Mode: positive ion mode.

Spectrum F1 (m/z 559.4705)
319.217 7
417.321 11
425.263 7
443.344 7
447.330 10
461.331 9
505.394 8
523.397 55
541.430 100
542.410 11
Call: Ion formula probably C36H63O4+. This scan alone may not settle the call. Some main peaks are unassigned, so the spectrum may be mixed. tR 9.4 min.

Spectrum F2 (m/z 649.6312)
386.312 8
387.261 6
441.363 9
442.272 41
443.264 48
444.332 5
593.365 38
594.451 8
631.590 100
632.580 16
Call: Ion formula probably C42H82NO3+. The selected precursor is its M+1 isotope peak. tR 24.7 min.

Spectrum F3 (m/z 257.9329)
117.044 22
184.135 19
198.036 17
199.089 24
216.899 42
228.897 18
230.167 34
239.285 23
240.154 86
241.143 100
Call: Unknown. tR 3.2 min.

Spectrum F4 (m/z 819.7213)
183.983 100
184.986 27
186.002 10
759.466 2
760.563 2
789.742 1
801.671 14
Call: Ion formula probably C47H98N2O6P+. The selected precursor is its M+2 isotope peak. tR 24.6 min.

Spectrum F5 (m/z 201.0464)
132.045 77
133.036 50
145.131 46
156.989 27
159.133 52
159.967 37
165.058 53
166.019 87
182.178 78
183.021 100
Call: The ion is C13H10Cl+. This scan alone may not settle the call. Some main peaks are unassigned, so the spectrum may be mixed. tR 3.1 min.

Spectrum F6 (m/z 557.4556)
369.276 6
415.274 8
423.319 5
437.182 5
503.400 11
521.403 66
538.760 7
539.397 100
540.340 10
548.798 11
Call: Ion formula probably C36H61O4+. Some main peaks are unassigned, so the spectrum may be mixed. tR 8.4 min.

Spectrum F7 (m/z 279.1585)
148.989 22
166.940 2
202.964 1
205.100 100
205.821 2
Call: Ion formula probably C16H23O4+. tR 26.6 min.

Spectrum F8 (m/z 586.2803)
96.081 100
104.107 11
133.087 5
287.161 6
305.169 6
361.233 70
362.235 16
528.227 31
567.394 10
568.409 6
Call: Low-mass fragments fit 104.107 C5H14NO+, 96.081 C6H10N+. tR 7.4 min.

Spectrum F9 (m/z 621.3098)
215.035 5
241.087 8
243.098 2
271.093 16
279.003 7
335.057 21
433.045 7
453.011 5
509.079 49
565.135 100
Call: The ion is C33H51O7P2+. This scan alone may not settle the call. Some main peaks are unassigned, so the spectrum may be mixed. tR 13.6 min.

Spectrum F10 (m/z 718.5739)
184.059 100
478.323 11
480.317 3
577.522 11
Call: Ion formula probably C40H81NO7P+. tR 21.2 min.

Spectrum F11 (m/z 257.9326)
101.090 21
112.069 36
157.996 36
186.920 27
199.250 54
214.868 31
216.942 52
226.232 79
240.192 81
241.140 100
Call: Unknown. tR 3.8 min.

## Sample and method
Organism: Homo sapiens
Instrument: LTQ Velos ETD
Material: blood plasma
Clinical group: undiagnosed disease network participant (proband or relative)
Method: LC-MS/MS lipidomics positive mode
Study: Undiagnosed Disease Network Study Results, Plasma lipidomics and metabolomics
